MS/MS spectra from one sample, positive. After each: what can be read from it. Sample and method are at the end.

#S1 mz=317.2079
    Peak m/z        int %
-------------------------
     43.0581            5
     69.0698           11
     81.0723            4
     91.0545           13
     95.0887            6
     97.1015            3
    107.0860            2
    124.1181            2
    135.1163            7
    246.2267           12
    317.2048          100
By mass alone: 135.1163 C10H15+, 107.0860 C8H11+, 97.1015 C7H13+, 91.0545 C7H7+, 69.0698 C5H9+. Often a marker: 91.0545 (benzyl or tropylium); isomers are possible. No confident formula. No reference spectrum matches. Retention 7.6 min.

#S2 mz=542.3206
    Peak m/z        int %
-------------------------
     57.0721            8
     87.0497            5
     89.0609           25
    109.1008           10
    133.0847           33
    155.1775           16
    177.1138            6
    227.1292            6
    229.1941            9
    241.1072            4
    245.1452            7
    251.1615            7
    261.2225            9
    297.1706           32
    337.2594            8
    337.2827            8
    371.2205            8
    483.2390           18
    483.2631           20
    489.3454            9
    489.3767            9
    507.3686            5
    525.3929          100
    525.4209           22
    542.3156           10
Best ion formula, uncertain: C26H50NNaO7P+. A better scan would help confirm this. Retention 7.6 min.

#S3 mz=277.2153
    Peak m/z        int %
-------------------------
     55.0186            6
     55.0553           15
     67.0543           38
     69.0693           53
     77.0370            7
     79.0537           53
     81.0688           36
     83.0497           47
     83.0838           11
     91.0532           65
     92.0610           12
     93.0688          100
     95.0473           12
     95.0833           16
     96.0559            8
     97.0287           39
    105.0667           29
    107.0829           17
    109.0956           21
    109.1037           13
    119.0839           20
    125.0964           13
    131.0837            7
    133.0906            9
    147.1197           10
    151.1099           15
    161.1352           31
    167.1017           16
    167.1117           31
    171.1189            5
Ion formula C18H29O2+; adduct and structure open. A better scan would help confirm this. Retention 7.7 min.

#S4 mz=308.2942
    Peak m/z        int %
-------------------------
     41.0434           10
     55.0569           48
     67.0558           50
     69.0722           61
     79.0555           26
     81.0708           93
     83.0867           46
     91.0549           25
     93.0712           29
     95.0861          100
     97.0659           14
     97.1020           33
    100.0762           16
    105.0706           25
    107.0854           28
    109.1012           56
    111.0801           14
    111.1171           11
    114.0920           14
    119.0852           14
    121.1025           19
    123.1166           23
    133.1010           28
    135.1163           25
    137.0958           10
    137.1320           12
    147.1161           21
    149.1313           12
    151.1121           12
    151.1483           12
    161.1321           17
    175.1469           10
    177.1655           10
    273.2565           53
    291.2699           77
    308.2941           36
Ion C20H38NO+, likely [M+H]+ of C20H37NO; structure open. Retention 7.7 min.
Peak formulas, by exact mass: 308.2941 precursor | 291.2699 C20H35O+ (loss of NH3) | 273.2565 C20H33+ (loss of H2O + NH3) | 161.1321 C12H17+ | 151.1483 C11H19+ | 151.1121 C10H15O+ | 147.1161 C11H15+ | 137.1320 C10H17+ | 137.0958 C9H13O+ | 135.1163 C10H15+ | 133.1010 C10H13+ | 123.1166 C9H15+ | 121.1025 C9H13+ | 119.0852 C9H11+ | 114.0920 C6H12NO+ | 111.1171 C8H15+ | 111.0801 C7H11O+ | 109.1012 C8H13+ | 107.0854 C8H11+ | 105.0706 C8H9+ | 100.0762 C5H10NO+ | 97.1020 C7H13+ | 97.0659 C6H9O+ | 95.0861 C7H11+ | 91.0549 C7H7+ | 83.0867 C6H11+ | 81.0708 C6H9+

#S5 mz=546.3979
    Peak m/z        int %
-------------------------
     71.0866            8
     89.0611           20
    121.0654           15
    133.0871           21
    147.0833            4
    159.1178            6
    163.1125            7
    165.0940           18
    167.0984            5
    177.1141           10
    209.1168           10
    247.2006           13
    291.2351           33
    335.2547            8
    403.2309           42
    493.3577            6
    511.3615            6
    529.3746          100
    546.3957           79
Mass differences fit NH3 to 529.3746. By mass alone: 163.1125 C11H15O+, 159.1178 C12H15+, 133.0871 C6H13O3+, 121.0654 C8H9O+, 71.0866 C5H11+. Often a marker: 133.0871 (polyethylene glycol unit); isomers are possible. No confident formula. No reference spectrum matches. Retention 7.7 min.

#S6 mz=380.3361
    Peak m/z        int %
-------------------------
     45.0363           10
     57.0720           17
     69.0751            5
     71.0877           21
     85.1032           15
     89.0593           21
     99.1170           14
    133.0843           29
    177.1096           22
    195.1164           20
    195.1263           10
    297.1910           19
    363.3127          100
Ion formula C20H46NO5+; adduct and structure open. A better scan would help confirm this. Retention 7.7 min.

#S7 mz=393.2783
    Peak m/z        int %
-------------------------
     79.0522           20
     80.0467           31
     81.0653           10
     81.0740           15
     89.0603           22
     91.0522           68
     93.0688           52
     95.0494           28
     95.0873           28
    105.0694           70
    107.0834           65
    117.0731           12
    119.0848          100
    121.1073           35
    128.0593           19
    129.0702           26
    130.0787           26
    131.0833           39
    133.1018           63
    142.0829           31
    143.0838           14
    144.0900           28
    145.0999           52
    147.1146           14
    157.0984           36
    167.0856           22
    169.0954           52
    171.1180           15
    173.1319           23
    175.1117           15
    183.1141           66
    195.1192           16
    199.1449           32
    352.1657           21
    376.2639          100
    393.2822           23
By mass alone: 171.1180 C13H15+, 133.1018 C10H13+, 129.0702 C10H9+, 105.0694 C8H9+, 89.0603 C4H9O2+. Often a marker: 89.0603 (polyethylene glycol unit); isomers are possible. No confident formula. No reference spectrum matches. Retention 7.7 min.

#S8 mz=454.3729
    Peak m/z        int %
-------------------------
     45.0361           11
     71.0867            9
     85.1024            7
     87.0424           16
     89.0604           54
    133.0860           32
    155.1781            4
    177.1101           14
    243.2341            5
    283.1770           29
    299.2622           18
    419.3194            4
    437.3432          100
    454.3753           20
Ion formula C23H52NO7+; adduct and structure open. A better scan would help confirm this. Retention 7.7 min.

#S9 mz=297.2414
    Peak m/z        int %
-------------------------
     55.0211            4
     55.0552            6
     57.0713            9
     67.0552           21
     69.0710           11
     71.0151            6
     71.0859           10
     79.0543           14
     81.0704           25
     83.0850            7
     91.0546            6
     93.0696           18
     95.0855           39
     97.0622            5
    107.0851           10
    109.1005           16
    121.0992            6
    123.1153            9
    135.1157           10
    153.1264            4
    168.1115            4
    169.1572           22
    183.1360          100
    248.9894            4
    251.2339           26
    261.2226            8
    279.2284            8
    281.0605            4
Ion formula C18H33O3+; adduct and structure open. Retention 7.7 min.
Peak formulas, by exact mass: 261.2226 C18H29O+ (loss of 2 H2O) | 109.1005 C8H13+ | 107.0851 C8H11+ | 95.0855 C7H11+ | 93.0696 C7H9+ | 91.0546 C7H7+ | 83.0850 C6H11+ | 81.0704 C6H9+ | 79.0543 C6H7+ | 71.0859 C5H11+ | 69.0710 C5H9+ | 67.0552 C5H7+ | 55.0552 C4H7+

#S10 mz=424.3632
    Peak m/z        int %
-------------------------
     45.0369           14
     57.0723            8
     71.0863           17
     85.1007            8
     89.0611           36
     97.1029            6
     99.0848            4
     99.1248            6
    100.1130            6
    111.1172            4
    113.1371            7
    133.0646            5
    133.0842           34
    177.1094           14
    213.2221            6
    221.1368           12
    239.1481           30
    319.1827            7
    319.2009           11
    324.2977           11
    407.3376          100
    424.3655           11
Tentatively Laureth-5, CCCCCCCCCCCCOCCOCCOCCOCCOCCO or a related isomer (C22H46O6, [M+NH4]+). A better scan would help confirm this. Retention 7.7 min.
Peak formulas, by exact mass: 424.3655 precursor | 407.3376 C22H47O6+ (loss of NH3) | 239.1481 C10H23O6+ | 213.2221 C14H29O+ | 133.0646 C9H9O+ | 111.1172 C8H15+ | 85.1007 C6H13+ | 71.0863 C5H11+
Ranked candidates for C22H46O6 [M+NH4]+: 53% Laureth-5, CCCCCCCCCCCCOCCOCCOCCOCCOCCO | 47% other

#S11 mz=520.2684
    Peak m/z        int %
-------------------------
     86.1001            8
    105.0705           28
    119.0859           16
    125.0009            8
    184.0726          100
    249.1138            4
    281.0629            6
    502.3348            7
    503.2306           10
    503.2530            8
By mass alone: 119.0859 C9H11+, 105.0705 C8H9+. No confident formula. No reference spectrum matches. Retention 7.7 min.

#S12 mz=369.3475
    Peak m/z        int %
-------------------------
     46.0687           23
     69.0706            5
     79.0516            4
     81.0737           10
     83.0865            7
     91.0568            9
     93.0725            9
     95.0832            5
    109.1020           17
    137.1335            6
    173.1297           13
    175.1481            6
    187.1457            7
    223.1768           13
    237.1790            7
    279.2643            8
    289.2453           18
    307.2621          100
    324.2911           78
Mass differences fit C2H7N to 324.2911. By mass alone: 137.1335 C10H17+, 109.1020 C8H13+, 83.0865 C6H11+, 69.0706 C5H9+. Tentative formulas, best first: C22H45N2O2+ (score 0.21, explains 36%). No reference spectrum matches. Retention 7.7 min.

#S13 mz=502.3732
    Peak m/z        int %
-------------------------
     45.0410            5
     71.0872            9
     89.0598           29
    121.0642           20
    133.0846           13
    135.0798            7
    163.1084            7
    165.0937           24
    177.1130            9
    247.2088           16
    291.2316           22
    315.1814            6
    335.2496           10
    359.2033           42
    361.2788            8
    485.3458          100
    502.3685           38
Tentatively CCCCCCCCCc1ccc(OCCOCCOCCOCCOCCOCCO)cc1 or a related isomer (C27H48O7, [M+NH4]+). Likely class: Benzene and substituted derivatives. A better scan would help confirm this. Retention 7.7 min.
Peak formulas, by exact mass: 485.3458 C27H49O7+ (loss of NH3) | 315.1814 C16H27O6+ | 135.0798 C9H11O+ | 121.0642 C8H9O+
Ranked candidates for C27H48O7 [M+NH4]+: 19% CCCCCCC(C)(C)c1ccc(OCCOCCOCCOCCOCCOCCO)cc1 | 12% CCCCCCCCCc1ccc(OCCOCCOCCOCCOCCOCCO)cc1 | 69% other

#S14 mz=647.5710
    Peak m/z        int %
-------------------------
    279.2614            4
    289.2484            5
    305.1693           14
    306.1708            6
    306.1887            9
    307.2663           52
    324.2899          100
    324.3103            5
Best ion formula, uncertain: C40H75N2O4+. Retention 7.7 min.
Peak formulas, by exact mass: 324.2899 C20H38NO2+ | 289.2484 C15H33N2O3+

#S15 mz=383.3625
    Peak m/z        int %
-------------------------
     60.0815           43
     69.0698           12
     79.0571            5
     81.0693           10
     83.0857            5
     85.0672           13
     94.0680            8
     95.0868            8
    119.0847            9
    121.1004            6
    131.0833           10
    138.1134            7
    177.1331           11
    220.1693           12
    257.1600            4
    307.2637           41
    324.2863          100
By mass alone: 83.0857 C6H11+, 81.0693 C6H9+, 69.0698 C5H9+, 60.0815 C3H10N+. No confident formula. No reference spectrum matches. Retention 7.7 min.

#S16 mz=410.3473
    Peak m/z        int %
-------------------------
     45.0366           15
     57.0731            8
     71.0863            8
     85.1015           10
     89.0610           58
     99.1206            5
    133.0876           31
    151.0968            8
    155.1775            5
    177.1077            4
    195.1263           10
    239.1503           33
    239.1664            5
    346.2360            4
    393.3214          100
Ion C21H48NO6+, likely [M+NH4]+ of C21H44O6; structure open. Likely class: Organooxygen compounds. A better scan would help confirm this. Retention 7.7 min.
Peak formulas, by exact mass: 393.3214 C21H45O6+ (loss of NH3) | 239.1503 C10H23O6+ | 151.0968 C6H15O4+ | 85.1015 C6H13+ | 71.0863 C5H11+
Ranked candidates for C21H44O6 [M+NH4]+: 37% 2-[2-[2-[2-(2-undecoxyethoxy)ethoxy]ethoxy]ethoxy]ethanol, CCCCCCCCCCCOCCOCCOCCOCCOCCO | 3% CCCCCCCC(C)CCOCCOCCOCCOCCOCCO | 3% CCC(C)CCCCCCCOCCOCCOCCOCCOCCO | 3% CCCCCCCCC(C)COCCOCCOCCOCCOCCO | 54% other

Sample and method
Source given for the study: unidentified soil organisms
Mass spectrometer: TripleTOF 5600
Material: soil
Method: positive mode, TripleTOF 5600
Title: Nitrogen deposition soil samples
